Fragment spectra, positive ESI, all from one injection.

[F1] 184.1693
50.0154 14
51.0233 23 C4H3+
53.0025 61 C3HO+
53.0388 17 C4H5+
55.0182 22 C3H3O+
55.0546 297 C4H7+
55.9347 18
56.9650 15
57.0702 94 C4H9+
57.9351 134
58.0654 17 C3H8N+
60.0811 29 C3H10N+
67.0546 15 C5H7+
69.0700 131 C5H9+
71.0494 15 C4H7O+
71.0729 67
71.0856 23 C5H11+
71.9518 15
72.9372 14
74.9950 16
79.0543 22 C6H7+
83.0854 72 C6H11+
86.0598 22 C4H8NO+ (C7H14 lost)
86.0964 164 C5H12N+ (C6H10O lost)
98.9841 164
105.0336 22
116.9715 32
117.9796 18
124.9995 89
137.9709 21
169.2107 17
184.1696 999 C11H22NO+ (precursor)
-> Tentative composition C11H22NO+. tR 14.1 min.

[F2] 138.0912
51.0230 61 C4H3+ (C4H9NO lost)
53.0024 53 C3HO+ (C5H11N lost)
53.0391 60 C4H5+ (C4H7NO lost)
56.9650 999
56.9989 51
57.9352 469
60.0885 50
62.0153 74
65.0386 580 C5H5+ (C3H7NO lost)
75.0943 54
80.0494 288 C5H6N+ (C3H6O lost)
91.9241 324
92.0495 67 C6H6N+ (C2H6O lost)
109.0522 771 C6H7NO+•
110.0602 668 C6H8NO+ (C2H4 lost)
124.8776 67
138.0913 306 C8H12NO+ (precursor)
-> The ion is C8H12NO+. tR 14.1 min.

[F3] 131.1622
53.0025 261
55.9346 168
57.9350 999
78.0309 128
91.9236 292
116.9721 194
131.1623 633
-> Likely inorganic or metal-containing ion. A better scan would help confirm this. tR 14.2 min.

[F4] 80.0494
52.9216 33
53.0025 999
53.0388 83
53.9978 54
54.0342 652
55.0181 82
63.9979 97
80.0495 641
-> The ion is C5H6N+. tR 14.1 min.

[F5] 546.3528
55.0181 19
56.0499 41 C3H6N+
57.0701 36
58.0654 26
60.0810 224 C3H10N+
71.0730 270
86.0963 337 C5H12N+
90.0128 21
91.9239 45
95.0487 20
97.9832 20
98.9840 35
104.1069 999 C5H14NO+
105.1102 30
146.9815 46 C2H5NaO4P+
184.0728 184
246.1276 22
487.2775 169 C23H45NaO7P+ (C3H9N lost)
535.8712 30
546.3531 439 C26H54NNaO7P+ (precursor)
-> Ion C26H54NNaO7P+, likely [M+Na]+ of C26H54NO7P; structure open. tR 14.2 min.

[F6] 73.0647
51.2642 42
55.0545 999 C4H7+ (H2O lost)
65.9946 45
69.6133 48
73.0647 359 C4H9O+ (precursor)
-> The ion is C4H9O+. tR 14.2 min.
Structure candidates for C4H8O [M+H]+, most likely first: 2-methylpropanal, CC(C)C=O 0.14; Butanone, CCC(C)=O 0.08; Butanal, CCCC=O 0.04; something else 0.74

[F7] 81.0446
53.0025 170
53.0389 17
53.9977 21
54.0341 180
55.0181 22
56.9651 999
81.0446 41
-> Tentative composition C4H5N2+. Much of the strong signal is not assigned to this ion. tR 14.2 min.

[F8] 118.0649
50.0155 510 C4H2+•
51.0233 949 C4H3+ (C4H5N lost)
52.0266 27
53.0025 63
53.0389 490 C4H5+ (C4H3N lost)
58.0654 168
65.0023 114
77.0386 186 C6H5+ (C2H3N lost)
91.0544 23
95.0491 999
96.0525 40
105.0447 173
118.0649 970 C8H8N+ (precursor)
-> The ion is C8H8N+. tR 14.2 min.

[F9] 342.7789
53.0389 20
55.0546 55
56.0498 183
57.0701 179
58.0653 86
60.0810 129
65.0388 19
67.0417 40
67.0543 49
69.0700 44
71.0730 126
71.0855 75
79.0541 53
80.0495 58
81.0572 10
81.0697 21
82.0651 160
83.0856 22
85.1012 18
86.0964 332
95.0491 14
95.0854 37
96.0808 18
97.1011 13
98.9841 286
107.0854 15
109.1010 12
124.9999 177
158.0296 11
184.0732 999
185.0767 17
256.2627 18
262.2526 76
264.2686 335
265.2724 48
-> Small ions: 86.0964 C5H12N+, 82.0651 C5H8N+, 80.0495 C5H6N+, 79.0541 C6H7+, 71.0855 C5H11+, 60.0810 C3H10N+, 58.0653 C3H8N+, 57.0701 C4H9+, 56.0498 C3H6N+, 55.0546 C4H7+. tR 14.2 min.

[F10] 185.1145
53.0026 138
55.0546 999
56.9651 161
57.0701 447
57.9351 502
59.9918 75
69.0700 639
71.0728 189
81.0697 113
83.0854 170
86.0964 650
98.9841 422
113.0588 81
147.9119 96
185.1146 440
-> Small ions: 57.0701 C4H9+. tR 14.1 min.

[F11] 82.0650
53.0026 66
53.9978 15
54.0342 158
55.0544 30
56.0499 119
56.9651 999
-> The ion is C5H8N+. Much of the strong signal is not assigned to this ion. tR 14.2 min.

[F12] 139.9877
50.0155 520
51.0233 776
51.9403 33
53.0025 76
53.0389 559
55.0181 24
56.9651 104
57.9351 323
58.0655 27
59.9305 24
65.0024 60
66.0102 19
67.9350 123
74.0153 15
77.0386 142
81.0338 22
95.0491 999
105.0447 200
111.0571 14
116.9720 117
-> Unknown. tR 14.1 min.

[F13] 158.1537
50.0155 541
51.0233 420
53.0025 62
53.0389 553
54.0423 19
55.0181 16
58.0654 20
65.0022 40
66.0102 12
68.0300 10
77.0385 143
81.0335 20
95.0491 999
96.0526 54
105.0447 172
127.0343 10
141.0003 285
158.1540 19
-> No annotation. tR 14.1 min.

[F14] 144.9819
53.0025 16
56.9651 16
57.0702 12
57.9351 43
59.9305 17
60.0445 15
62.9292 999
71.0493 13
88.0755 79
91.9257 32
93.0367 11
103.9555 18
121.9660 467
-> Likely inorganic or metal-containing ion. tR 14.2 min.

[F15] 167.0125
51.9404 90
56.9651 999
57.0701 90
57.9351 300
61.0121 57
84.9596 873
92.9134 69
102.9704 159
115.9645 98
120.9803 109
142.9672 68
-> Likely inorganic or metal-containing ion. tR 14.1 min.

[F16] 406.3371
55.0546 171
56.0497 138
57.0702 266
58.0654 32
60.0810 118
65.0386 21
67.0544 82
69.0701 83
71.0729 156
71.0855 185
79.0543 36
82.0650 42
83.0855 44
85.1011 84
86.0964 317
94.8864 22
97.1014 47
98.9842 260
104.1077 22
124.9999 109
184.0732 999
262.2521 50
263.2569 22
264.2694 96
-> Small ions: 86.0964 C5H12N+, 85.1011 C6H13+, 71.0855 C5H11+, 69.0701 C5H9+, 67.0544 C5H7+, 60.0810 C3H10N+, 57.0702 C4H9+, 56.0497 C3H6N+, 55.0546 C4H7+. tR 14.2 min.

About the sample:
Sample origin: Homo sapiens
Instrument: Q Exactive
Clinical group: first episode psychosis
Material: plasma
Title: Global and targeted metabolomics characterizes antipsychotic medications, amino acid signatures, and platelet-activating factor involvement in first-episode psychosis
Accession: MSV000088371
